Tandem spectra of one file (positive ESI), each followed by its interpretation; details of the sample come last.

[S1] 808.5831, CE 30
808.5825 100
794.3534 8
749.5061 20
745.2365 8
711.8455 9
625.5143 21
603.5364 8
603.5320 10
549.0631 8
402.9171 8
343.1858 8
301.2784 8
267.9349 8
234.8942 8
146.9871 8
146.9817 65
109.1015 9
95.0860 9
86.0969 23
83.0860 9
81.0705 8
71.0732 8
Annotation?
Likely formula C44H84NO8P ([M+Na]+, ion C44H84NNaO8P+).

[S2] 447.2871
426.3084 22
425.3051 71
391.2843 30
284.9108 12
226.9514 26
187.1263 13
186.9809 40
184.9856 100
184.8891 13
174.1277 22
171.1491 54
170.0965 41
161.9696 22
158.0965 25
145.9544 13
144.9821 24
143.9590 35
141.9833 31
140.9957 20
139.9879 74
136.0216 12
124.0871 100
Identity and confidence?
Composition C28H40NaO3+; not identified further. Another ion of the same compound would help confirm this. Much of the strong signal is not assigned to this ion.

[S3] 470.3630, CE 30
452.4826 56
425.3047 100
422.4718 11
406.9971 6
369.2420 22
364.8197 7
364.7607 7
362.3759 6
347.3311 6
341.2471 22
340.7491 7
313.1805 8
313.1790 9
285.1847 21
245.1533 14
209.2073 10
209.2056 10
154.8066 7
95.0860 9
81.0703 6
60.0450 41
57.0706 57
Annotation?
Best ion formula, uncertain: C30H48NO3+.

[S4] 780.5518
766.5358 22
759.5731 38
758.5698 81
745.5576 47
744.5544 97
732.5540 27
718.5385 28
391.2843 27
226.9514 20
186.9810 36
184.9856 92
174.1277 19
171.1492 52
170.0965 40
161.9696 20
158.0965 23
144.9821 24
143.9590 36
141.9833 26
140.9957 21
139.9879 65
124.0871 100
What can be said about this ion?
Best ion formula, uncertain: C42H80NNaO8P+. This scan alone may not settle the call.

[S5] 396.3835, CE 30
396.3857 24 C25H50NO2+ precursor
396.3841 100 C25H50NO2+ precursor
378.3562 3
360.7631 3
308.7599 3
292.2489 3
256.2638 3
216.9686 3
209.2034 5
208.7972 3
197.2014 3
158.1539 97 C9H20NO+
123.1169 3
109.9075 3
97.1015 4
95.0861 3
85.1017 5 C6H13+
81.0704 18 C6H9+
80.9485 4
71.0861 6 C5H11+
67.0549 8 C5H7+
57.0706 10 C4H9+
Annotation?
Tentatively N-octyl-5-oxoheptadecanamide, CCCCCCCCCCCCC(=O)CCCC(=O)NCCCCCCCC or a related isomer (C25H49NO2, [M+H]+).

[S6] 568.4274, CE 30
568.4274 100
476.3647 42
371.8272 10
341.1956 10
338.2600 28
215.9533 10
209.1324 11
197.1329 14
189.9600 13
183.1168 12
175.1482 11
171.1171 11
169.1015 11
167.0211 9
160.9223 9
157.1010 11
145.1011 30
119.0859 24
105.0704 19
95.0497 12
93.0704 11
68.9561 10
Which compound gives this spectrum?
Low-mass fragments fit 171.1171 C13H15+, 169.1015 C13H13+, 119.0859 C9H11+, 105.0704 C8H9+, 95.0497 C6H7O+, 93.0704 C7H9+.

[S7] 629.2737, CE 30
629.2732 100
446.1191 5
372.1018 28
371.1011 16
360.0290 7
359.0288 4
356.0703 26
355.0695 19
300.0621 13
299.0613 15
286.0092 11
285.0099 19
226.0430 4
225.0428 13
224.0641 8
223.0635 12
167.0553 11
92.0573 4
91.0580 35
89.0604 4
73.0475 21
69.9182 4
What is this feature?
Likely siloxane background ion.

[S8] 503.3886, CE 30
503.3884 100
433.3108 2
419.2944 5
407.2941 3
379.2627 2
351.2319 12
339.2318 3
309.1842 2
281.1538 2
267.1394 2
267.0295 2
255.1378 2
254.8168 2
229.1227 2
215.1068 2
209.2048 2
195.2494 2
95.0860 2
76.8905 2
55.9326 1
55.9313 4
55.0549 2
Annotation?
Low-mass fragments fit 95.0860 C7H11+.

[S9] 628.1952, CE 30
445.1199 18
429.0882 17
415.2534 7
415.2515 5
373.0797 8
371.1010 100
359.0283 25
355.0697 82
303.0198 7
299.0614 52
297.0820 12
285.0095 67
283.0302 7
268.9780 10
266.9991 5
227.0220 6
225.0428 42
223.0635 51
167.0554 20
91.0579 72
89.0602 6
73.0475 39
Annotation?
Likely siloxane background ion.

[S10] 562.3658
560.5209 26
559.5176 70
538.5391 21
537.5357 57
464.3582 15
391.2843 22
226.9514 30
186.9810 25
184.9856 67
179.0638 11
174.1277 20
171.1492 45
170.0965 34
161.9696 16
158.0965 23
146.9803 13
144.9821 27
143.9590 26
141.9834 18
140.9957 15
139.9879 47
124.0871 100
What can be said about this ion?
Low-mass fragments fit 170.0965 C12H12N+, 158.0965 C11H12N+, 124.0871 C6H10N3+.

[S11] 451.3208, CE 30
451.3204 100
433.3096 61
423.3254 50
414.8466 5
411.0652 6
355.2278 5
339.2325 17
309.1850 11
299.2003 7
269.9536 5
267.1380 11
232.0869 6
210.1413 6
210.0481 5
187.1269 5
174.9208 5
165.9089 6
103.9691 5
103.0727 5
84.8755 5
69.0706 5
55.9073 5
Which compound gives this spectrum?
Composition C30H43O3+; not identified further.

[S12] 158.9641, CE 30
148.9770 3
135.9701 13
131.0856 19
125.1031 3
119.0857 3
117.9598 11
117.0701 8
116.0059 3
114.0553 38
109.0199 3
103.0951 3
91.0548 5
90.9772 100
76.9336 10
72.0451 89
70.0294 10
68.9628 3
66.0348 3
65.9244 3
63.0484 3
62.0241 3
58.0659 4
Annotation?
Likely inorganic or metal-containing ion. This scan alone may not settle the call.

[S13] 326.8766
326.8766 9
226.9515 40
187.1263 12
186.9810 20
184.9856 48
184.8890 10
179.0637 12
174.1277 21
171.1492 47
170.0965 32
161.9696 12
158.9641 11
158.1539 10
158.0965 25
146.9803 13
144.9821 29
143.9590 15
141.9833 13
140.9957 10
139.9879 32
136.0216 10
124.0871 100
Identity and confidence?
Low-mass fragments fit 124.0871 C6H10N3+.

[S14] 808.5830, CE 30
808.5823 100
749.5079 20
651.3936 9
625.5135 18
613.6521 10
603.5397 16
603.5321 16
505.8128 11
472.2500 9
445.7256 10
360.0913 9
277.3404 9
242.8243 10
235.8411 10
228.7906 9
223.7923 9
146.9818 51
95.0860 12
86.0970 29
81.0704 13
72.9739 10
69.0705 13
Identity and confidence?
Likely formula C44H84NO8P ([M+Na]+, ion C44H84NNaO8P+).

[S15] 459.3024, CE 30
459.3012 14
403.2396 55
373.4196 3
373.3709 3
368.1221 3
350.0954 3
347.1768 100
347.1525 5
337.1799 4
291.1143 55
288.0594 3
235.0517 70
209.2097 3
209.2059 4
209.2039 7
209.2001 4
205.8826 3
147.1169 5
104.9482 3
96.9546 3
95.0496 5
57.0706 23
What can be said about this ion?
Likely formula C28H43O3P ([M+H]+, ion C28H44O3P+).
